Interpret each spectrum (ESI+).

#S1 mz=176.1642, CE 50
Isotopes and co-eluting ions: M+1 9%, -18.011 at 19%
tall: [176.1639 [precursor] / 88.0758 [C4H10NO+ (loss of C5H12O)] / 43.0541 [C3H7+ (loss of C6H15NO2)] / 70.0649 [C4H8N+ (loss of C5H14O2)]]
medium: [106.0860 [C4H12NO2+ (loss of C5H10)]]
Result: Likely formula C9H21NO2 ([M+H]+, ion C9H22NO2+). Retention 1.8 min.

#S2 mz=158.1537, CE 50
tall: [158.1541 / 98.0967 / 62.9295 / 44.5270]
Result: Composition C9H20NO+; not identified further. A better scan would help confirm this. The spectrum may be mixed. Retention 1.9 min.

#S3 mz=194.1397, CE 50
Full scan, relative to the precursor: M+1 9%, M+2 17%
tall: [136.0869 [C7H10N3+ (loss of C2H6N2)] / 54.0337 [C3H4N+ (loss of C6H12N4)] / 135.0444 / 107.0488 [C5H5N3+•] / 150.0579]
Result: Likely formula C9H15N5 ([M+H]+, ion C9H16N5+). Retention 2.0 min.

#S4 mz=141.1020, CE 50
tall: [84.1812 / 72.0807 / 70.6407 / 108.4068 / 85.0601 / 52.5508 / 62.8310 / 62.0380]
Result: Composition C7H13N2O+; not identified further. Much of the strong signal is not assigned to this ion. The spectrum may be mixed. Retention 1.9 min.

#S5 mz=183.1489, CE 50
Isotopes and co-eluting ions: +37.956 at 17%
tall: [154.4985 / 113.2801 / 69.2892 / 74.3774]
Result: Tentative composition C10H19N2O+. May be an in-source fragment. Much of the strong signal is not assigned to this ion. Retention 1.8 min.

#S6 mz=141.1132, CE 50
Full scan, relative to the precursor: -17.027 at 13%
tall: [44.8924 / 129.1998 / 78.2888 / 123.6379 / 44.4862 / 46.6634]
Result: Composition C6H13N4+; not identified further. A better scan would help confirm this. Much of the strong signal is not assigned to this ion. Retention 2.0 min.

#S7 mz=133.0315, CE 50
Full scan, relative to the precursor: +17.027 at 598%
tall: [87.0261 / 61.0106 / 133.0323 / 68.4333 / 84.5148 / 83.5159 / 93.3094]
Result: Composition C5H9O2S+; not identified further. Retention 1.9 min.

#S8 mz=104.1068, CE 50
tall: [104.1069 [precursor] / 60.0808 [C3H10N+ (loss of C2H4O)]]
medium: [61.0105 / 56.0494 [C3H6N+ (loss of C2H8O)]]
Result: Tentatively Choline, C[N+](C)(C)CCO (C5H14NO, [M]+). Likely class: Organonitrogen compounds. The spectrum may be mixed. Retention 1.8 min.
Structure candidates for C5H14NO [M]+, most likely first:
- Choline, C[N+](C)(C)CCO 54%
- other 46%

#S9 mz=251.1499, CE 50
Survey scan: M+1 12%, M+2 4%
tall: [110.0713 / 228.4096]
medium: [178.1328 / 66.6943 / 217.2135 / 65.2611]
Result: Tentative composition C12H19N4O2+. Retention 2.0 min.

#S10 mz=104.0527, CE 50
tall: [56.0495 [C3H6N+ (loss of CH4S)] / 61.0107 [C2H5S+ (loss of C2H5N)] / 60.0807 [C3H10N+ (loss of CS)] / 54.9262 / 102.0674 / 71.9823 / 86.0192]
Result: Likely formula C4H9NS ([M+H]+, ion C4H10NS+). The spectrum may be mixed. Retention 1.8 min.

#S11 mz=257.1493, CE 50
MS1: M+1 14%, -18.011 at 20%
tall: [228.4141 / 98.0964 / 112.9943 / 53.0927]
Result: Composition C12H21N2O4+; not identified further. A better scan would help confirm this. Much of the strong signal is not assigned to this ion. Retention 1.8 min.

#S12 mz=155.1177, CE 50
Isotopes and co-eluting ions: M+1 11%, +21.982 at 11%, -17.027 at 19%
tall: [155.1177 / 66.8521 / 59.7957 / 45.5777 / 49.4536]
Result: Composition C8H15N2O+; not identified further. A better scan would help confirm this. Much of the strong signal is not assigned to this ion. Retention 1.9 min.

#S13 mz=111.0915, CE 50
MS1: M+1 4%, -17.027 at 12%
tall: [111.0916 [precursor] / 70.0649 [C4H8N+ (loss of C2H3N)]]
medium: [76.0273]
Result: Tentative composition C6H11N2+. May be an in-source fragment. Retention 1.8 min.

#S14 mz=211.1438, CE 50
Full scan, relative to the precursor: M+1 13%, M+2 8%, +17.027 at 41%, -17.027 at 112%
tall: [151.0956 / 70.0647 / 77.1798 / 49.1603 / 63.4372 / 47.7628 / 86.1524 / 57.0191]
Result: Tentative composition C11H19N2O2+. Much of the strong signal is not assigned to this ion. Retention 1.9 min.

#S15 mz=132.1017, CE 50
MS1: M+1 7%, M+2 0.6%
tall: [86.0963 [C5H12N+ (loss of CH2O2)]]
medium: [44.0495 [C2H6N+ (loss of C4H8O2)] / 67.3344 / 74.7946]
Result: [M+H]+ of C6H13NO2; probably Leucine, CC(C)CC(N)C(=O)O or a near isomer. Likely class: Carboxylic acids and derivatives. A better scan would help confirm this. Retention 1.9 min.
Structure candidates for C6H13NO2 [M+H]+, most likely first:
- Leucine, CC(C)CC(N)C(=O)O 78%
- other 22%

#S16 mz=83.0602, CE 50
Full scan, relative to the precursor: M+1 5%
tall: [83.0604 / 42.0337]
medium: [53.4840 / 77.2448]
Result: Composition C4H7N2+; not identified further. A better scan would help confirm this. Retention 1.8 min.

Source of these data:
Instrument: Thermo Orbitrap Exploris 240
Run type: blank
Sample metadata: material: Bacterial cells
Dataset: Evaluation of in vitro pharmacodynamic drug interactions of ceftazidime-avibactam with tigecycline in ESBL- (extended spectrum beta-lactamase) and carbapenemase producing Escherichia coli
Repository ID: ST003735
